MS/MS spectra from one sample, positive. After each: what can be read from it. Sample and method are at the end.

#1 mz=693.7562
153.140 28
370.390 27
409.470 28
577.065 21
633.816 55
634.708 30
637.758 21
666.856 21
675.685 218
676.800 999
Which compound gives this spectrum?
Reads as inorganic or metal-containing ion. (p = 0.65). Observed at 70.9 min.

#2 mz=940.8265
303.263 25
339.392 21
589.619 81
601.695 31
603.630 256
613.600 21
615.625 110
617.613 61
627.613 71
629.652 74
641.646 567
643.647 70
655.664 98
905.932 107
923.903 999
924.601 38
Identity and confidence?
Ion formula probably C60H110NO6+. Some main peaks are unassigned, so the spectrum may be mixed. Observed at 71.1 min.

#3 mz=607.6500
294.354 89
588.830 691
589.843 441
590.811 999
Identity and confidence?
Reads as inorganic or metal-containing ion. (p = 0.65). Observed at 71.2 min.

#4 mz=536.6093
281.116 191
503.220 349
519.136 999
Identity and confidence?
Reads as siloxane background ion. A better scan would help confirm this. (p = 0.93). Observed at 71.2 min.

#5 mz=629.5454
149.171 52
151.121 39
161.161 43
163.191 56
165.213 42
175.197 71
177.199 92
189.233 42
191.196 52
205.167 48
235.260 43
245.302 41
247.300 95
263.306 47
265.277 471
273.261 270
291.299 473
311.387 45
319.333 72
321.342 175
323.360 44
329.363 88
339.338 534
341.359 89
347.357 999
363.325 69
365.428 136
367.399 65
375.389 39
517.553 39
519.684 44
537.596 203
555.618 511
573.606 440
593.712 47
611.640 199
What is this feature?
Ion formula C41H73O4+; adduct and structure open. A better scan would help confirm this. Some main peaks are unassigned, so the spectrum may be mixed. Observed at 71.2 min.

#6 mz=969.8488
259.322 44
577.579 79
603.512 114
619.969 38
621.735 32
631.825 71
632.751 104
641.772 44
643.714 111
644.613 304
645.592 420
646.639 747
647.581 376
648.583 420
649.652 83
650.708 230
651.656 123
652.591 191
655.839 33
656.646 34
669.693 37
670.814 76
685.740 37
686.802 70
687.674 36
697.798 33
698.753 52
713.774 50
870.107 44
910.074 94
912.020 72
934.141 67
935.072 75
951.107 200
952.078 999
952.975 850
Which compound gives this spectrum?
Ion formula probably C61H113N2O6+. Another ion of the same compound would help confirm this. Observed at 71.3 min.

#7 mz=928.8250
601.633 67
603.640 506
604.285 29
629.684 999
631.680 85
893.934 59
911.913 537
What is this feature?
Ion formula probably C59H110NO6+. A better scan would help confirm this. Observed at 71.3 min.

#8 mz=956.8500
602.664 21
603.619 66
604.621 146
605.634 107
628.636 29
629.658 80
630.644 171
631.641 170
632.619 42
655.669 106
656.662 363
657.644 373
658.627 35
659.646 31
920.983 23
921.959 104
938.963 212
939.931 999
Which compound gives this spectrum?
Ion formula probably C61H112NO6+. The selected precursor is its M+2 isotope peak. Observed at 71.3 min.

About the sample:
Organism: Homo sapiens
Instrument: LTQ Orbitrap Velos
Study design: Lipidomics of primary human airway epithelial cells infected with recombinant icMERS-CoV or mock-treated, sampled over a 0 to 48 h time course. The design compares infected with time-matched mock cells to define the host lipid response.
Sample metadata: extract: MPLEx chloroform/methanol, lipid phase; time: 48 h; treatment: icMERS-CoV infection; method: lipidomics, positive mode, LC-MS/MS, LTQ Orbitrap Velos; material: primary human airway epithelial cells
Study: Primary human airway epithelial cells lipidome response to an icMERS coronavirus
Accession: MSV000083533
